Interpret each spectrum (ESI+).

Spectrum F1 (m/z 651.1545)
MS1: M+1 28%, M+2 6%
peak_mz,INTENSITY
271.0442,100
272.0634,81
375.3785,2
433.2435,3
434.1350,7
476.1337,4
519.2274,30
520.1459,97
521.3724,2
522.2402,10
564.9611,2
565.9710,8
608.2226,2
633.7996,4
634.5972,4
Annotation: The ion is C29H31O17+. A better scan would help confirm this. It comes off at 70.6 min. Collision energy 35.

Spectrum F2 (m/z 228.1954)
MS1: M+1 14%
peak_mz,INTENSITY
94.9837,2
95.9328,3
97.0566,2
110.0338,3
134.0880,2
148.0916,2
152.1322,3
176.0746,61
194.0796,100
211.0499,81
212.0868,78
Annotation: Tentative composition C13H26NO2+. Much of the strong signal is not assigned to this ion. It comes off at 70.7 min. Collision energy 35.

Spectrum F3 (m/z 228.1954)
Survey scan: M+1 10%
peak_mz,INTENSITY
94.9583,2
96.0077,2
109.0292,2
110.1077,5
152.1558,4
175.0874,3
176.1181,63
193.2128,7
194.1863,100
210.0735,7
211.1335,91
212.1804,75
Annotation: Tentative composition C13H26NO2+. Much of the strong signal is not assigned to this ion. It comes off at 70.7 min. Collision energy 35.

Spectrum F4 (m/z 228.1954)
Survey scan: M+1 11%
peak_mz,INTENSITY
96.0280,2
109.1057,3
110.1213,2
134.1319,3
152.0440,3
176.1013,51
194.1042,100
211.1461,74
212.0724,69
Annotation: Tentative composition C13H26NO2+. Much of the strong signal is not assigned to this ion. It comes off at 70.7 min. Collision energy 35.

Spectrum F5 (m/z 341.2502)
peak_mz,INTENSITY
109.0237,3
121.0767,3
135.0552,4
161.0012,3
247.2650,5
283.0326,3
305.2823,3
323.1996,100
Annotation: Tentative composition C20H37O2S+. A better scan would help confirm this. Much of the strong signal is not assigned to this ion. It comes off at 70.8 min. Collision energy 35.

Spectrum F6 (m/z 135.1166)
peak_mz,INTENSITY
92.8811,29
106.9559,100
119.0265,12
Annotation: The ion is C10H15+. A better scan would help confirm this. Much of the strong signal is not assigned to this ion. It comes off at 70.8 min. Collision energy 35.

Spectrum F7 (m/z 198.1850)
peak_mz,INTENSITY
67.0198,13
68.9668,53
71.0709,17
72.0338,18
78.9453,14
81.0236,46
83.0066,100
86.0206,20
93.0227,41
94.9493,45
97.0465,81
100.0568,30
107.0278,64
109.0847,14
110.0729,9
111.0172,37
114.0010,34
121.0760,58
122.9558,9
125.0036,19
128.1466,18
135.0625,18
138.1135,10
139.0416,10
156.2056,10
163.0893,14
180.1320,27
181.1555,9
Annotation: Tentative composition C12H24NO+. Much of the strong signal is not assigned to this ion. It comes off at 70.8 min. Collision energy 35.

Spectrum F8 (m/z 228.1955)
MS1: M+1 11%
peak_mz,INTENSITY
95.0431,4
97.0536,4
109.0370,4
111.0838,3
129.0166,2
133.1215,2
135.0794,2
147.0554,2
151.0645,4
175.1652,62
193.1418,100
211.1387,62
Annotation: Tentative composition C13H26NO2+. A better scan would help confirm this. Much of the strong signal is not assigned to this ion. It comes off at 70.9 min. Collision energy 35.

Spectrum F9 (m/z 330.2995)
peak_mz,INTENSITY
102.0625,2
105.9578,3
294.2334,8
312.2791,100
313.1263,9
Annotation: Tentative composition C19H40NO3+. Much of the strong signal is not assigned to this ion. It comes off at 70.9 min. Collision energy 35.

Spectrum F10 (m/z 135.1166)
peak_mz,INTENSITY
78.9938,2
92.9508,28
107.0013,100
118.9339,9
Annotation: The ion is C10H15+. A better scan would help confirm this. Much of the strong signal is not assigned to this ion. It comes off at 70.9 min. Collision energy 35.

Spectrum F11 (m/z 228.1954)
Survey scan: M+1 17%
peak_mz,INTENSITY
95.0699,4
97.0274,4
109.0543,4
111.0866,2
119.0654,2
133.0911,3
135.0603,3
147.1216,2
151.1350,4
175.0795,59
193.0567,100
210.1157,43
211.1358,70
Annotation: Tentative composition C13H26NO2+. Much of the strong signal is not assigned to this ion. It comes off at 70.9 min. Collision energy 35.

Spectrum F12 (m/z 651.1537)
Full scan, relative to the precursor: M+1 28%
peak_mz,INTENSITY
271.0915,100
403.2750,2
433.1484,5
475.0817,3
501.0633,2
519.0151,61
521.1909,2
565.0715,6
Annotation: The ion is C29H31O17+. A better scan would help confirm this. Much of the strong signal is not assigned to this ion. It comes off at 70.9 min. Collision energy 35.

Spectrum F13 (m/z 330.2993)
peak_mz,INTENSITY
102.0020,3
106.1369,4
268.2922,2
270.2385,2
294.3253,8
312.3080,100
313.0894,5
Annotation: Tentative composition C19H40NO3+. Much of the strong signal is not assigned to this ion. It comes off at 70.9 min. Collision energy 35.

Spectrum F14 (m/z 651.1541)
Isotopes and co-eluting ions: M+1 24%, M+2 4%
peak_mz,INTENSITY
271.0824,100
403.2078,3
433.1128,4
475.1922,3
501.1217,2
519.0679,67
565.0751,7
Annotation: The ion is C29H31O17+. A better scan would help confirm this. (p = 0.98). It comes off at 70.9 min. Collision energy 35.
Assigned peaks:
- 271.0824 = C12H15O7+
- 433.1128 = C21H21O10+

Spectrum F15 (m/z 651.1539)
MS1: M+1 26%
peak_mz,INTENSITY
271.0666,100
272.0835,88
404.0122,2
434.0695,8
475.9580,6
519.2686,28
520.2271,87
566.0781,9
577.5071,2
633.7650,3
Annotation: The ion is C29H31O17+. A better scan would help confirm this. (p = 0.98). It comes off at 71.0 min. Collision energy 35.
Assigned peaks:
- 271.0666 = C8H15O10+
- 272.0835 = C19H12O2+•

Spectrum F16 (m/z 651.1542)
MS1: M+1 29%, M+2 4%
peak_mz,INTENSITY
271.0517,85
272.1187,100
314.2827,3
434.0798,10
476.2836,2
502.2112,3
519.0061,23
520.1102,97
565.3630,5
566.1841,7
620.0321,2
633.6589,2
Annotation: The ion is C29H31O17+. A better scan would help confirm this. It comes off at 71.0 min. Collision energy 35.

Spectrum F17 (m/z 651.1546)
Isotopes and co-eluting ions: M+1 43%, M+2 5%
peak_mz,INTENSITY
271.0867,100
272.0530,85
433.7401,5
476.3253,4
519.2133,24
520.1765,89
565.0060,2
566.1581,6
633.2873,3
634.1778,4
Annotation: The ion is C29H31O17+. A better scan would help confirm this. Much of the strong signal is not assigned to this ion. It comes off at 71.0 min. Collision energy 35.

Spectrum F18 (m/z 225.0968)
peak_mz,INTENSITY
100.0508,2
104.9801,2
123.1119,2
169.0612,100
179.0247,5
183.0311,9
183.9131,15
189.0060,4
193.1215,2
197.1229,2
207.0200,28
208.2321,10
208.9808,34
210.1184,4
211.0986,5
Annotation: Tentative composition C8H17O7+. This ion alone may not settle the call. Much of the strong signal is not assigned to this ion. It comes off at 71.1 min. Collision energy 35.

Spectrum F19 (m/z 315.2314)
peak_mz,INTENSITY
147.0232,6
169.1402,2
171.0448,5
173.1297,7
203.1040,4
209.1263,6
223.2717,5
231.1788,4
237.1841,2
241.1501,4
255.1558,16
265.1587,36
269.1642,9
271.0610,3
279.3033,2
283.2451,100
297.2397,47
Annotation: The ion is C21H31O2+. A better scan would help confirm this. Much of the strong signal is not assigned to this ion. The spectrum may be mixed. It comes off at 71.1 min. Collision energy 35.

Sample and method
Listed for the study as a whole: Petroselinum crispum, blank sample
Instrument: LTQ-FT (Thermo Fisher Scientific)
Sample metadata: cultivar: Paramount; organism: Petroselinum crispum; treatment: greenhouse grown; tissue: shoot
Data set: LC-MS analysis of parsley
